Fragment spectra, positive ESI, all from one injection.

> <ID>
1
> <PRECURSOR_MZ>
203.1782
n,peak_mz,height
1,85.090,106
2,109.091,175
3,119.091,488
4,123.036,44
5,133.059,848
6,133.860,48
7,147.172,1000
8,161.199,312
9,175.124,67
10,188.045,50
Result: Best ion formula, uncertain: C15H23+. A better scan would help confirm this. Much of the strong signal is not assigned to this ion. Eluted at 20.6 min.

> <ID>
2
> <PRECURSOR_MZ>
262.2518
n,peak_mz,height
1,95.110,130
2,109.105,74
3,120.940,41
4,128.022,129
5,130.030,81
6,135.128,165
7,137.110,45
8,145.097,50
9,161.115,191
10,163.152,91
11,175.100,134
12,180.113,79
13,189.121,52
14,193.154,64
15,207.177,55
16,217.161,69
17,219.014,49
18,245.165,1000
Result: Best ion formula, uncertain: C18H32N+. This ion alone may not settle the call. Much of the strong signal is not assigned to this ion. Eluted at 20.7 min.

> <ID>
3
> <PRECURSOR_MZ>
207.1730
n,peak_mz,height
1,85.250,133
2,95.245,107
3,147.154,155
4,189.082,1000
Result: Best ion formula, uncertain: C14H23O+. A better scan would help confirm this. Much of the strong signal is not assigned to this ion. Eluted at 20.8 min.

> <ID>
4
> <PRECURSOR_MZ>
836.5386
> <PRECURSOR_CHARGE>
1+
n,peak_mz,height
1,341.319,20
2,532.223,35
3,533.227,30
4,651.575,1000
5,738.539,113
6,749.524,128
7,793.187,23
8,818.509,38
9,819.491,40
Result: Composition C46H79NO10P+; not identified further. A better scan would help confirm this. Eluted at 21.3 min.

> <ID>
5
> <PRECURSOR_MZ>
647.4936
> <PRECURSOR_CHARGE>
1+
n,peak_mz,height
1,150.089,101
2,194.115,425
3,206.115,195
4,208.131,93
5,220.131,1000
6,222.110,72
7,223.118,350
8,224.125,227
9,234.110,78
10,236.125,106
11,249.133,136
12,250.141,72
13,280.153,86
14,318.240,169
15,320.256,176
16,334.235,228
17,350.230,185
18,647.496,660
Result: Peaks explained: 223.118 C9H19O6+, 220.131 C11H19NNaO2+, 194.115 C9H17NNaO2+. Best ion formula, uncertain: C36H68N2NaO6+. Confidence 0.50. Eluted at 21.4 min.

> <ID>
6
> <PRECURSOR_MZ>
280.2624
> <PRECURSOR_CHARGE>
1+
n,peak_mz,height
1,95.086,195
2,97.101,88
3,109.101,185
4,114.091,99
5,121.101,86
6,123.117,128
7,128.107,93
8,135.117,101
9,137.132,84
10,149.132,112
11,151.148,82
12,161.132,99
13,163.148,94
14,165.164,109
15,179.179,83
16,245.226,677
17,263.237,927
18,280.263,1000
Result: Tentatively the lipid FA 18:2 amide (C18H33NO, [M+H]+). Confidence 0.69. Eluted at 21.5 min.

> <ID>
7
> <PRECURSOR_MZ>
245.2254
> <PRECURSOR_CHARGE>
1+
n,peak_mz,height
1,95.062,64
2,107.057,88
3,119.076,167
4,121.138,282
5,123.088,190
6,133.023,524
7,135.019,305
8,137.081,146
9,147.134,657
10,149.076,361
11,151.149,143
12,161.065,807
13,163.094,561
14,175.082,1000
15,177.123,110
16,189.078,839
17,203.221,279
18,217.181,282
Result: Composition C18H29+; not identified further. A better scan would help confirm this. Much of the strong signal is not assigned to this ion. Eluted at 21.6 min.

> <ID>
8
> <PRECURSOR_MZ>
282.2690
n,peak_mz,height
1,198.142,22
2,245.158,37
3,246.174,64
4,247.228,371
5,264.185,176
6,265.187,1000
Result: Best ion formula, uncertain: C18H34NO+. What was isolated is the M+2 isotope of that ion. Eluted at 21.6 min.

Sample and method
Source: Mus musculus
Mass spectrometer: LTQ Orbitrap Velos
Sample: extract: MPLEx chloroform/methanol, lipid phase; strain: C57BL/6J; method: LC-MS/MS lipidomics, positive mode, C18 150 mm; treatment: mock (PBS); material: brain cortex; time: 6 days
Data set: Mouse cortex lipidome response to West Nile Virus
